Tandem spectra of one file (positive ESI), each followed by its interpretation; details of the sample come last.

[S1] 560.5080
560.514	35
557.501	7
155.089	6
154.086	55 [C8H12NO2+]
138.062	7
137.060	100 [C8H9O2+]
-> [M+H]+ of C36H65NO3; a weak lead is CCCCCCCCCCCCCCCCCCCCCCCCCCCC(=O)NCCc1ccc(O)c(O)c1 or something close to it. This structure is predicted, not taken from a compound database. Class: Phenols. tR 693 s.
Ranked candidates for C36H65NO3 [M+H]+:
  CCCCCCCCCCCCCCCCCCCCCCCCCCCC(=O)NCCc1ccc(O)c(O)c1 (in silico), p=0.82
  other, p=0.18

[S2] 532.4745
532.472	7 [C34H62NO3+ precursor]
426.799	3
336.808	4
282.278	6
168.102	12 [C9H14NO2+]
152.078	10
151.076	100 [C9H11O2+]
119.049	3
-> C34H62NO3+; most likely C34H61NO3 as [M+H]+. No structure assigned. Class: Phenols. tR 665 s.
Ranked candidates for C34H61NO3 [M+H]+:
  CCCCCCCCCCCCCCCCCCCCCCCCC(=O)NCCc1ccc(O)c(OC)c1 (in silico), p=0.18
  other, p=0.82

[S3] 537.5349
537.535	4 [C34H69N2O2+ precursor]
300.308	5
299.306	21 [C18H39N2O+]
283.283	22
282.280	100 [C18H36NO+]
281.295	14 [C18H37N2+]
-> [M+H]+ of C34H68N2O2; a weak lead is N-[2-(hexadecanoylamino)ethyl]hexadecanamide, CCCCCCCCCCCCCCCC(=O)NCCNC(=O)CCCCCCCCCCCCCCC or something close to it. Class: Fatty Acyls. tR 716 s.
Ranked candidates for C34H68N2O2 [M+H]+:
  N-[2-(hexadecanoylamino)ethyl]hexadecanamide, CCCCCCCCCCCCCCCC(=O)NCCNC(=O)CCCCCCCCCCCCCCC, p=0.68
  other, p=0.32

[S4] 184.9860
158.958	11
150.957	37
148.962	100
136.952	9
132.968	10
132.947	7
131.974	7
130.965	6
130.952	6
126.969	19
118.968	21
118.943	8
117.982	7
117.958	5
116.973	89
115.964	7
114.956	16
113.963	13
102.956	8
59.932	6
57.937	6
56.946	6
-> Likely inorganic or metal-containing ion. tR 793 s.

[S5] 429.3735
275.207	4
233.155	4 [C15H21O2+]
221.122	5
219.139	5 [C14H19O2+]
207.103	7
205.122	13 [C13H17O2+]
193.086	5
191.108	16 [C12H15O2+]
189.127	6 [C13H17O+]
177.091	17 [C11H13O2+]
175.112	5 [C12H15O+]
168.075	4
167.070	23
166.093	9
165.091	100 [C10H13O2+]
163.113	14
162.068	5
159.116	8
151.076	5 [C9H11O2+]
149.096	15 [C10H13O+]
137.098	5
135.085	5
-> Tentative composition C29H49O2+. tR 630 s.
Ranked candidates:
  Cc1c(C)c2c(c(C)c1O)C=CC(C)(CCCC(C)CCCC(C)CCCC(C)C)O2 as [M+H]+, p=0.30
  Tocopherylquinone, CC1=C(C)C(=O)C(CCC(C)(O)CCCC(C)CCCC(C)CCCC(C)C)=C(C)C1=O as [M+H-H2O]+, p=0.07
  other, p=0.63

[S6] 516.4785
516.477	40 [C34H62NO2+ precursor]
396.420	3
138.092	24 [C8H12NO+]
122.069	11
121.065	100 [C8H9O+]
103.056	4
-> [M+H]+ of C34H61NO2; a weak lead is N-[2-(4-hydroxyphenyl)ethyl]hexacosanamide, CCCCCCCCCCCCCCCCCCCCCCCCCC(=O)NCCc1ccc(O)cc1 or something close to it. Class: Phenols. tR 674 s.
Ranked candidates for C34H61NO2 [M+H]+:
  N-[2-(4-hydroxyphenyl)ethyl]hexacosanamide, CCCCCCCCCCCCCCCCCCCCCCCCCC(=O)NCCc1ccc(O)cc1, p=0.57
  other, p=0.43

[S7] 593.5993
593.597	6 [C38H77N2O2+ precursor]
328.340	8
327.337	27 [C20H43N2O+]
311.315	18
310.310	100 [C20H40NO+]
309.328	12 [C20H41N2+]
-> [M+H]+ of C38H76N2O2; probably CCCCCCCCCCCCCCCCCC(=O)NCCNC(=O)CCCCCCCCCCCCCCCCC or a near isomer. Class: Fatty Acyls. tR 714 s.
Ranked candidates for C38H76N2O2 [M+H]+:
  CCCCCCCCCCCCCCCCCC(=O)NCCNC(=O)CCCCCCCCCCCCCCCCC, p=0.75
  other, p=0.25

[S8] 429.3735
429.372	15 [C29H49O2+ precursor]
233.153	5
219.137	11 [C14H19O2+]
205.124	20 [C13H17O2+]
203.107	5 [C13H15O2+]
201.128	5 [C14H17O+]
193.085	5
191.108	19 [C12H15O2+]
177.092	20 [C11H13O2+]
175.114	7
167.070	19
166.095	9
165.092	100 [C10H13O2+]
165.056	5
163.113	17 [C11H15O+]
151.076	11 [C9H11O2+]
149.095	14
139.074	5
137.097	6 [C9H13O+]
137.060	8 [C8H9O2+]
135.079	4
95.086	4
-> Tentative composition C29H49O2+. tR 639 s.
Ranked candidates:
  Cc1c(C)c2c(c(C)c1O)C=CC(C)(CCCC(C)CCCC(C)CCCC(C)C)O2 as [M+H]+, p=0.30
  Tocopherylquinone, CC1=C(C)C(=O)C(CCC(C)(O)CCCC(C)CCCC(C)CCCC(C)C)=C(C)C1=O as [M+H-H2O]+, p=0.07
  other, p=0.63

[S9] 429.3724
429.370	19 [C29H49O2+ precursor]
275.200	6
261.186	6 [C17H25O2+]
233.154	6 [C15H21O2+]
219.139	16 [C14H19O2+]
205.120	20
201.125	9
191.109	21
178.097	8
177.092	18 [C11H13O2+]
176.082	6
175.108	7
167.072	19
166.095	10
165.091	100 [C10H13O2+]
165.055	9
163.114	13
159.116	7
151.075	19 [C9H11O2+]
149.095	13
137.092	7
137.060	6 [C8H9O2+]
-> Composition C29H49O2+; not identified further. Class: Prenol lipids. A better scan would help confirm this. tR 630 s.
Ranked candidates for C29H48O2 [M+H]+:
  C=C(C)CCCC(C)CCCC(C)CCCC1(C)CCc2c(C)c(O)c(C)c(C)c2O1, p=0.30
  C=C(C)C(CCC(C)CCCC(C)C)CCC1(C)CCc2c(C)c(O)c(C)c(C)c2O1, p=0.03
  other, p=0.67

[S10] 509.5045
509.502	6 [C32H65N2O2+ precursor]
311.312	5
310.310	25
309.324	4
300.310	3
299.304	15
283.282	18
282.280	100 [C18H36NO+]
281.296	13 [C18H37N2+]
271.276	15 [C16H35N2O+]
255.250	13
254.248	79 [C16H32NO+]
253.265	7 [C16H33N2+]
243.244	6 [C14H31N2O+]
227.220	4
226.217	28 [C14H28NO+]
144.081	3
-> [M+H]+ of C32H64N2O2; a weak lead is N-[2-(tetradecanoylamino)ethyl]hexadecanamide, CCCCCCCCCCCCCCCC(=O)NCCNC(=O)CCCCCCCCCCCCC or something close to it. tR 670 s.
Ranked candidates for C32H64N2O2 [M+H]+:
  N-[2-(tetradecanoylamino)ethyl]hexadecanamide, CCCCCCCCCCCCCCCC(=O)NCCNC(=O)CCCCCCCCCCCCC, p=0.50
  other, p=0.50

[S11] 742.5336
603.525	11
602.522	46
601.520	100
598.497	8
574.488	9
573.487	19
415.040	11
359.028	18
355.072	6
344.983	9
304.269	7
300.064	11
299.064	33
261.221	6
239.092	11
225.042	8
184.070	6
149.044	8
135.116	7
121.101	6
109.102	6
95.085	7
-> Low-mass fragments fit 109.102 C8H13+, 95.085 C7H11+. tR 628 s.

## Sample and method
Source given for the study: food metagenome
Instrument: maXis
Material: quinoa seeds
Food source: plant
Extract: ethanol-water (19:1)
Method: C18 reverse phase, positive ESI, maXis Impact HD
Title: GFOP - Food - Italy - Italy plate2
Accession: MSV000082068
